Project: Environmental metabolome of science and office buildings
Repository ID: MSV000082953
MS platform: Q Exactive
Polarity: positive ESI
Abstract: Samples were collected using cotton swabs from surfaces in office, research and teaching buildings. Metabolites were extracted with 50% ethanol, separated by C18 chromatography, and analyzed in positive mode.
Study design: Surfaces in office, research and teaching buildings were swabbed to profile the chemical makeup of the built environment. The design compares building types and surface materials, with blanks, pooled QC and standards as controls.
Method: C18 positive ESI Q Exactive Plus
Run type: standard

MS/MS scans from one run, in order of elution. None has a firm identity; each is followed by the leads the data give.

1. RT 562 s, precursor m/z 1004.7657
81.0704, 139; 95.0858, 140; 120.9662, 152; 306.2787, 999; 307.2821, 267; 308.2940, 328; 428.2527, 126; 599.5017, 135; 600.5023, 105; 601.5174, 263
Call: C59H107NO9P+; most likely C59H106NO9P as [M+H]+. No structure assigned. A better scan would help confirm this.
Peaks: 600.5023 = C38H66NO4+; 308.2940 = C20H38NO+; 306.2787 = C20H36NO+; 95.0858 = C7H11+; 81.0704 = C6H9+
Candidates for C59H106NO9P [M+H]+, with the chance of each: CCCCCC=CCC=CCCCCCCCC(=O)NCCOP(=O)(O)OCC(COC(=O)CCCCCCCC=CCCCCCCCC)OC(=O)CCCCCCCC=CCC=CCCCCC, p=24%; none of these, p=76%

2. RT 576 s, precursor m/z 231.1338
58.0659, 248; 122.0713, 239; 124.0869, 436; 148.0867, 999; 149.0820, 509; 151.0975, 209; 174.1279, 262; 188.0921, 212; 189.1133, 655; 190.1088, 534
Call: Small ions: 148.0867 C8H10N3+, 124.0869 C6H10N3+, 122.0713 C6H8N3+, 58.0659 C3H8N+. No confident formula. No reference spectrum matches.

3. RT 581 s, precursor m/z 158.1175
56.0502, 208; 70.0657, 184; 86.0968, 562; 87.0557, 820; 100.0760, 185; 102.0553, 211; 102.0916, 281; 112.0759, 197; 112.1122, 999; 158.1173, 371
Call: C8H16NO2+; most likely C8H15NO2 as [M+H]+. No structure assigned.
Peaks: 158.1173 = precursor; 112.1122 = C7H14N+ (loss of CH2O2); 112.0759 = C6H10NO+ (loss of C2H6O); 102.0916 = C5H12NO+ (loss of C3H4O); 102.0553 = C4H8NO2+ (loss of C4H8); 100.0760 = C5H10NO+ (loss of C3H6O); 86.0968 = C5H12N+ (loss of C3H4O2); 70.0657 = C4H8N+ (loss of C4H8O2); 56.0502 = C3H6N+ (loss of C5H10O2)
Candidates for C8H15NO2 [M+H]+, with the chance of each: 2-(ethenylamino)-4-methylpentanoic acid, C=CNC(CC(C)C)C(=O)O, p=12%; 2-methyl-4-(2-methylpropyl)-1,3-oxazolidin-5-one, CC(C)CC1NC(C)OC1=O, p=4%; none of these, p=84%

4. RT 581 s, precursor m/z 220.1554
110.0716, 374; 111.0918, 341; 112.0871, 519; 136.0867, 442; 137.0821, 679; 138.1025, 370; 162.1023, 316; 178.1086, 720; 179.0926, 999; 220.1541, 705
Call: Precursor loses C3H6 to 178.1086. Small ions: 162.1023 C9H12N3+, 138.1025 C7H12N3+, 136.0867 C7H10N3+, 112.0871 C5H10N3+, 111.0918 C6H11N2+, 110.0716 C5H8N3+. Often a marker: 110.0716 (histidine immonium); isomers are possible. No confident formula. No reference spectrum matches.

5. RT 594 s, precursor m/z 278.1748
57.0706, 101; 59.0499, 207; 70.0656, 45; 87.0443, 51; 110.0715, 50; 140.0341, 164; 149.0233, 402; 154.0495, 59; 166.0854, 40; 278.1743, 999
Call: C16H24NO3+; most likely C16H23NO3 as [M+H]+. No structure assigned.
Peaks: 278.1743 = precursor; 154.0495 = C7H8NO3+ (loss of C9H16); 149.0233 = C8H5O3+ (loss of C8H19N); 140.0341 = C6H6NO3+ (loss of C10H18); 87.0443 = C4H7O2+ (loss of C12H17NO); 70.0656 = C4H8N+; 59.0499 = C3H7O+; 57.0706 = C4H9+
Candidates for C16H23NO3 [M+H]+, with the chance of each: Hypocrellutin A, CC1CC(C)C2c3c(ccn(O)c3=O)OC(C)(C1)C2C, p=6%; CC1CC(C)C2c3c(ccn(O)c3=O)OC(C)C2(C)C1, p=6%; Cordypyridone B, C=CC1(C)CC(C)CC(C)C1c1c(O)ccn(O)c1=O, p=4%; none of these, p=84%

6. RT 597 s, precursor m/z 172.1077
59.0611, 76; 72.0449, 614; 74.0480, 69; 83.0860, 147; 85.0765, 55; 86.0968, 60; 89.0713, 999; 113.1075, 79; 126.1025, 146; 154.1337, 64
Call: C7H14N3O2+; most likely C7H13N3O2 as [M+H]+. No structure assigned.
Peaks: 126.1025 = C6H12N3+ (loss of CH2O2); 113.1075 = C6H13N2+ (loss of CHNO2); 89.0713 = C3H9N2O+ (loss of C4H5NO); 86.0968 = C5H12N+ (loss of C2H2N2O2); 85.0765 = C4H9N2+ (loss of C3H5NO2); 83.0860 = C6H11+ (loss of CH3N3O2); 72.0449 = C3H6NO+ (loss of C4H8N2O); 59.0611 = C2H7N2+ (loss of C5H7NO2)

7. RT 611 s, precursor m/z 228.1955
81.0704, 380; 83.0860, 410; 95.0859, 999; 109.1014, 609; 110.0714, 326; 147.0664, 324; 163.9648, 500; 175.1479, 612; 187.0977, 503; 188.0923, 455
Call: Ion formula C13H26NO2+; adduct and structure open.

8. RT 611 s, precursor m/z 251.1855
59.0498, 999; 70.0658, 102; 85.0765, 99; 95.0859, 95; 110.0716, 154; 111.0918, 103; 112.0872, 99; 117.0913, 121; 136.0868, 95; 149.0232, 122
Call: Small ions: 136.0868 C7H10N3+, 117.0913 C6H13O2+, 112.0872 C5H10N3+, 111.0918 C6H11N2+, 110.0716 C5H8N3+, 85.0765 C4H9N2+, 70.0658 C4H8N+, 59.0498 C3H7O+. Often a marker: 110.0716 (histidine immonium); isomers are possible. Ranked ion formulas (unconfirmed): C13H23N4O+ (86% of fragment height). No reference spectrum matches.

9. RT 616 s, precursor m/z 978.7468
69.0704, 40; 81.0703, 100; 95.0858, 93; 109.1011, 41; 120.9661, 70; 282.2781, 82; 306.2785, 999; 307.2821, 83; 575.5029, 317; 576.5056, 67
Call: Small ions: 95.0858 C7H11+, 81.0703 C6H9+. No confident formula. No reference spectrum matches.

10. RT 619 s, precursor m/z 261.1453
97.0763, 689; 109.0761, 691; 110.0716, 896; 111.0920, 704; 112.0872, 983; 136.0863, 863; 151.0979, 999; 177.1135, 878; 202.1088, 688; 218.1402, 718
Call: Ion formula probably C12H17N6O+. This ion alone may not settle the call.
Peaks: 218.1402 = C11H16N5+ (loss of HNCO); 202.1088 = C10H12N5+ (loss of C2H5NO); 151.0979 = C7H11N4+ (loss of C5H6N2O); 136.0863 = C7H10N3+ (loss of C5H7N3O); 112.0872 = C5H10N3+ (loss of C7H7N3O); 111.0920 = C6H11N2+ (loss of C6H6N4O); 110.0716 = C5H8N3+ (loss of C7H9N3O); 109.0761 = C6H9N2+ (loss of C6H8N4O); 97.0763 = C5H9N2+ (loss of C7H8N4O)

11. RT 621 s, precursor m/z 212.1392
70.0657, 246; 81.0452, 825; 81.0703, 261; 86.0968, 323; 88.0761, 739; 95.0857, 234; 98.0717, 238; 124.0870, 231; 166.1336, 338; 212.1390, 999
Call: C10H18N3O2+; most likely C10H17N3O2 as [M+H]+. No structure assigned.
Peaks: 212.1390 = precursor; 166.1336 = C9H16N3+ (loss of CH2O2); 124.0870 = C6H10N3+ (loss of C4H8O2); 98.0717 = C4H8N3+ (loss of C6H10O2); 95.0857 = C7H11+ (loss of C3H7N3O2); 88.0761 = C4H10NO+ (loss of C6H8N2O); 86.0968 = C5H12N+ (loss of C5H6N2O2); 81.0703 = C6H9+ (loss of C4H9N3O2); 81.0452 = C4H5N2+ (loss of C6H13NO2); 70.0657 = C4H8N+ (loss of C6H10N2O2)

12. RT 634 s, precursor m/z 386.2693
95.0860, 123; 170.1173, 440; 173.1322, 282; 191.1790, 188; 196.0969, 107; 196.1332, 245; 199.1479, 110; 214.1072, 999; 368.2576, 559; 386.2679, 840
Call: C24H36NO3+; most likely C24H35NO3 as [M+H]+. No structure assigned.
Peaks: 386.2679 = precursor; 368.2576 = C24H34NO2+ (loss of H2O); 199.1479 = C15H19+ (loss of C9H17NO3); 196.1332 = C11H18NO2+ (loss of C13H18O); 196.0969 = C10H14NO3+ (loss of C14H22); 191.1790 = C14H23+ (loss of C10H13NO3); 173.1322 = C13H17+; 170.1173 = C9H16NO2+; 95.0860 = C7H11+

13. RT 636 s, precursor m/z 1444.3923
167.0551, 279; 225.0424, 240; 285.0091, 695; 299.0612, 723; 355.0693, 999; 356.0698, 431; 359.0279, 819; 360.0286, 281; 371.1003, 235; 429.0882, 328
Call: Likely siloxane background ion.

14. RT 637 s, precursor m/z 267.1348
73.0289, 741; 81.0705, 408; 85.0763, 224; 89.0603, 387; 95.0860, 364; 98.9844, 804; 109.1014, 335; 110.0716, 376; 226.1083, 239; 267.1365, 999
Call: Small ions: 110.0716 C5H8N3+, 109.1014 C8H13+, 95.0860 C7H11+, 89.0603 C4H9O2+, 85.0763 C4H9N2+, 81.0705 C6H9+, 73.0289 C3H5O2+. Often a marker: 110.0716 (histidine immonium), 89.0603 (polyethylene glycol unit); isomers are possible. No confident formula. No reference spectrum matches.

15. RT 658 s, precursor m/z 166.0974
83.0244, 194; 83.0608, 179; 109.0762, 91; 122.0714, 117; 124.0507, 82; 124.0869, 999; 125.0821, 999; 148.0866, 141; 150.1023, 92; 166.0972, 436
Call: C8H12N3O+; most likely C8H11N3O as [M+H]+. No structure assigned.
Peaks: 166.0972 = precursor; 148.0866 = C8H10N3+ (loss of H2O); 124.0869 = C6H10N3+ (loss of C2H2O); 124.0507 = C5H6N3O+ (loss of C3H6); 122.0714 = C6H8N3+ (loss of C2H4O); 109.0762 = C6H9N2+ (loss of C2H3NO); 83.0608 = C4H7N2+ (loss of C4H5NO); 83.0244 = C3H3N2O+ (loss of C5H9N)
Candidates for C8H11N3O [M+H]+, with the chance of each: N-(2,5-dimethylpyrimidin-4-yl)acetamide, CC(=O)Nc1nc(C)ncc1C (in silico), p=9%; CC(=O)Nc1cnc(C)nc1C (in silico), p=4%; CC(=O)Nc1nc(C)cnc1C (in silico), p=4%; none of these, p=83%

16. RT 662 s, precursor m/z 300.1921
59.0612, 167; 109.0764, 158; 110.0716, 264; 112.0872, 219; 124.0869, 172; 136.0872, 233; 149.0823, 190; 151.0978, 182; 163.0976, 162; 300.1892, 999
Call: Small ions: 149.0823 C7H9N4+, 136.0872 C7H10N3+, 124.0869 C6H10N3+, 112.0872 C5H10N3+, 110.0716 C5H8N3+, 109.0764 C6H9N2+, 59.0612 C2H7N2+. Often a marker: 110.0716 (histidine immonium); isomers are possible. Ranked ion formulas (unconfirmed): C14H26N3O4+ (66% of fragment height). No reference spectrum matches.

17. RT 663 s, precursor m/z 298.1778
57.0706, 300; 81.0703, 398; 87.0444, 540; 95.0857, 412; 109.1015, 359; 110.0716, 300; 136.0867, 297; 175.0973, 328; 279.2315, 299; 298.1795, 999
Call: Small ions: 136.0867 C7H10N3+, 110.0716 C5H8N3+, 109.1015 C8H13+, 95.0857 C7H11+, 87.0444 C4H7O2+, 81.0703 C6H9+, 57.0706 C4H9+. Often a marker: 110.0716 (histidine immonium); isomers are possible. No confident formula. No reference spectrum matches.

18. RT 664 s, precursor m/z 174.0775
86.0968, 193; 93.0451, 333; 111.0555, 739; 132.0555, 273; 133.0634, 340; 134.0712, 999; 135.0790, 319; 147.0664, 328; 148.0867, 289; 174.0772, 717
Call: Ion formula probably C8H8N5+. The call may need more than this one scan.
Peaks: 174.0772 = precursor; 147.0664 = C7H7N4+ (loss of HCN); 134.0712 = C7H8N3+ (loss of CN2); 133.0634 = C7H7N3+•; 132.0555 = C7H6N3+ (loss of CH2N2); 93.0451 = C5H5N2+ (loss of C3H3N3)

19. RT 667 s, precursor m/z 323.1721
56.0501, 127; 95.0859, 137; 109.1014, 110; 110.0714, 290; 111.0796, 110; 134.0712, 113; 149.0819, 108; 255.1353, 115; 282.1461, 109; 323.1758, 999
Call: Ranked ion formulas (unconfirmed): C15H23N4O4+ (91% of fragment height). If right, neutral C15H22N4O4, [M+H]+. Assuming C15H23N4O4+: main product ions: 282.1461 C13H20N3O4+, 255.1353 C12H19N2O4+, 134.0712 C7H8N3+, 110.0714 C5H8N3+, 109.1014 C8H13+, 95.0859 C7H11+, 56.0501 C3H6N+. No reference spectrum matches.

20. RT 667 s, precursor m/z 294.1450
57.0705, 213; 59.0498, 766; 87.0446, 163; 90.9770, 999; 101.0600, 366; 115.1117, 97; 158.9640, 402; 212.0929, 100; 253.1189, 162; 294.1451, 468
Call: Small ions: 101.0600 C5H9O2+, 87.0446 C4H7O2+, 59.0498 C3H7O+, 57.0705 C4H9+. No confident formula. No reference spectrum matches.

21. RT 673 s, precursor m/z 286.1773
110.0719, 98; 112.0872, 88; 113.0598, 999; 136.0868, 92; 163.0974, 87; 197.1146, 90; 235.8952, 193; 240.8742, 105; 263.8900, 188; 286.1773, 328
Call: Small ions: 136.0868 C7H10N3+, 113.0598 C6H9O2+, 112.0872 C5H10N3+. No confident formula. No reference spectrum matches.

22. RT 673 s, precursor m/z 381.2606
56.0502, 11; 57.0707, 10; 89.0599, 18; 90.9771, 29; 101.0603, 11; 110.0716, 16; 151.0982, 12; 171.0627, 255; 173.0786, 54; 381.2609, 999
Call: Ion formula probably C20H38NaO5+.
Peaks: 381.2609 = precursor; 173.0786 = C6H14NaO4+; 171.0627 = C6H12NaO4+; 101.0603 = C5H9O2+

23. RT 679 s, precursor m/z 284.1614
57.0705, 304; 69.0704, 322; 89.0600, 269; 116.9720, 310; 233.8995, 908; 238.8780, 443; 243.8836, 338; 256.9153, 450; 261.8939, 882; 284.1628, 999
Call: Small ions: 89.0600 C4H9O2+, 69.0704 C5H9+, 57.0705 C4H9+. Often a marker: 89.0600 (polyethylene glycol unit); isomers are possible. No confident formula. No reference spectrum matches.

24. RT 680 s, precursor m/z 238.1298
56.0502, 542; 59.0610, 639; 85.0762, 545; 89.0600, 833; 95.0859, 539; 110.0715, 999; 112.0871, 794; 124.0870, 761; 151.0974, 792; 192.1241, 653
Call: Ion formula probably C10H16N5O2+. This ion alone may not settle the call.
Peaks: 192.1241 = C9H14N5+ (loss of CH2O2); 151.0974 = C7H11N4+ (loss of C3H5NO2); 124.0870 = C6H10N3+ (loss of C4H6N2O2); 112.0871 = C5H10N3+ (loss of C5H6N2O2); 110.0715 = C5H8N3+ (loss of C5H8N2O2); 95.0859 = C7H11+ (loss of C3H5N5O2); 85.0762 = C4H9N2+ (loss of C6H7N3O2); 59.0610 = C2H7N2+ (loss of C8H9N3O2); 56.0502 = C3H6N+ (loss of C7H10N4O2)

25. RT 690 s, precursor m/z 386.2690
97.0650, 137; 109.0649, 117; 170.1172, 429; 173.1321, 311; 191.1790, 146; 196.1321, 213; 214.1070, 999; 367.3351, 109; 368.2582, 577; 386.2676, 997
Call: C24H36NO3+; most likely C24H35NO3 as [M+H]+. No structure assigned.
Peaks: 386.2676 = precursor; 368.2582 = C24H34NO2+ (loss of H2O); 191.1790 = C14H23+ (loss of C10H13NO3); 173.1321 = C13H17+; 170.1172 = C9H16NO2+; 109.0649 = C7H9O+; 97.0650 = C6H9O+

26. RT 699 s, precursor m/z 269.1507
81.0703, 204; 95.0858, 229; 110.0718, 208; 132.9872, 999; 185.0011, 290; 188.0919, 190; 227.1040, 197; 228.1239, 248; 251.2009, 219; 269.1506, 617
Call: Precursor loses C3H6 to 227.1040. Small ions: 95.0858 C7H11+, 81.0703 C6H9+. No confident formula. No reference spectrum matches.

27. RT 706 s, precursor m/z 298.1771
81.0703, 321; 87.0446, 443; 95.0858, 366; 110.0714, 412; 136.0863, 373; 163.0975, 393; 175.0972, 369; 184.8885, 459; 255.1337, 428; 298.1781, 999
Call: Small ions: 110.0714 C5H8N3+, 95.0858 C7H11+, 87.0446 C4H7O2+, 81.0703 C6H9+. Often a marker: 110.0714 (histidine immonium); isomers are possible. No confident formula. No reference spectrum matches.

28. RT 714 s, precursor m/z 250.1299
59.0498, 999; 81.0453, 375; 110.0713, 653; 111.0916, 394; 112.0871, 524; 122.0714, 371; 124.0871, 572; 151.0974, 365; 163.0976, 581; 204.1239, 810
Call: Ion formula probably C11H16N5O2+.
Peaks: 204.1239 = C10H14N5+ (loss of CH2O2); 163.0976 = C8H11N4+ (loss of C3H5NO2); 151.0974 = C7H11N4+ (loss of C4H5NO2); 124.0871 = C6H10N3+ (loss of C5H6N2O2); 122.0714 = C6H8N3+ (loss of C5H8N2O2); 112.0871 = C5H10N3+ (loss of C6H6N2O2); 111.0916 = C6H11N2+ (loss of C5H5N3O2); 110.0713 = C5H8N3+ (loss of C6H8N2O2); 81.0453 = C4H5N2+ (loss of C7H11N3O2); 59.0498 = C3H7O+ (loss of C8H9N5O)
Candidates for C11H15N5O2 [M+H]+, with the chance of each: O=C(O)C(Cc1cnc[nH]1)NCCc1cnc[nH]1 (in silico), p=15%; none of these, p=85%

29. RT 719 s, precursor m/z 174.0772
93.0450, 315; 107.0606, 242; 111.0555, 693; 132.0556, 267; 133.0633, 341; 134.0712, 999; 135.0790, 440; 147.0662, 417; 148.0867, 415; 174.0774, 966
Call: Ion formula probably C8H8N5+. The call may need more than this one scan.

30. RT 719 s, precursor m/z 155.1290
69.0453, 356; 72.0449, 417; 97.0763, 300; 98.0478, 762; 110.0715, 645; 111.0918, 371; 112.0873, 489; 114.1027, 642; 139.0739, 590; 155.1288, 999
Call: Ion formula C7H15N4+; adduct and structure open.
Peaks: 155.1288 = precursor; 114.1027 = C5H12N3+ (loss of C2H3N); 112.0873 = C5H10N3+ (loss of C2H5N); 111.0918 = C6H11N2+ (loss of CH4N2); 110.0715 = C5H8N3+ (loss of C2H7N); 97.0763 = C5H9N2+ (loss of C2H6N2); 69.0453 = C3H5N2+ (loss of C4H10N2)

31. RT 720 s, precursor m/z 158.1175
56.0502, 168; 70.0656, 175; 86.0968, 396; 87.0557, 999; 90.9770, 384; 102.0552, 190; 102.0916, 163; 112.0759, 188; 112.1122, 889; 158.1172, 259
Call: C8H16NO2+; most likely C8H15NO2 as [M+H]+. No structure assigned. Class: Carboxylic acids and derivatives.
Peaks: 158.1172 = precursor; 112.1122 = C7H14N+ (loss of CH2O2); 112.0759 = C6H10NO+ (loss of C2H6O); 102.0916 = C5H12NO+ (loss of C3H4O); 102.0552 = C4H8NO2+ (loss of C4H8); 86.0968 = C5H12N+ (loss of C3H4O2); 70.0656 = C4H8N+ (loss of C4H8O2); 56.0502 = C3H6N+ (loss of C5H10O2)

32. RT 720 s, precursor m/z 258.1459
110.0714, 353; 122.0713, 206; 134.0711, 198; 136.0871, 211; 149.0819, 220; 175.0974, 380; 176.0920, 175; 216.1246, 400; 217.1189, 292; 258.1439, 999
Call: Small ions: 136.0871 C7H10N3+, 122.0713 C6H8N3+, 110.0714 C5H8N3+. Often a marker: 110.0714 (histidine immonium); isomers are possible. Ranked ion formulas (unconfirmed): C12H16N7+ (85% of fragment height). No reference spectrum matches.

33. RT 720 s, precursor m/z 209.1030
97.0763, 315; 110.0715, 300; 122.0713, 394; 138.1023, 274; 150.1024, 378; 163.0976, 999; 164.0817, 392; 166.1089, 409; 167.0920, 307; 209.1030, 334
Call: Ion formula probably C9H13N4O2+.
Peaks: 209.1030 = precursor; 164.0817 = C8H10N3O+ (loss of CH3NO); 163.0976 = C8H11N4+ (loss of CH2O2); 150.1024 = C8H12N3+ (loss of CHNO2); 138.1023 = C7H12N3+ (loss of C2HNO2); 122.0713 = C6H8N3+ (loss of C3H5NO2); 110.0715 = C5H8N3+ (loss of C4H5NO2); 97.0763 = C5H9N2+ (loss of C4H4N2O2)

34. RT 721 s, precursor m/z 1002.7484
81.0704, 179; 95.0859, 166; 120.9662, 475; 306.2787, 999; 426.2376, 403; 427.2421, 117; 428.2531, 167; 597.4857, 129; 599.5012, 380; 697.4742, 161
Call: Ion formula probably C59H105NO9P+. This ion alone may not settle the call.
Peaks: 597.4857 = C32H70O7P+; 306.2787 = C20H36NO+; 95.0859 = C7H11+; 81.0704 = C6H9+
